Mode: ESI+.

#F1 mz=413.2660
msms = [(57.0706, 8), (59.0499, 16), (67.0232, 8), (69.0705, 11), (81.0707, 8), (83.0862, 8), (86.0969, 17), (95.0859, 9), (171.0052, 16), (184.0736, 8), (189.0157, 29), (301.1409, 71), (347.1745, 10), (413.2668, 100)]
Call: Low-mass fragments fit 95.0859 C7H11+, 86.0969 C5H12N+, 83.0862 C6H11+, 81.0707 C6H9+, 69.0705 C5H9+, 59.0499 C3H7O+, 57.0706 C4H9+. No formula scored well. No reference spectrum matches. Elutes at 61.2 min.

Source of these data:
Source: Bathymodiolus azoricus
Acquired on: Q Exactive
Preparation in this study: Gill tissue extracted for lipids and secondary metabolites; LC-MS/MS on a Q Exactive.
Sample metadata: material: gill tissue
Data set: Bathymodiolus comp
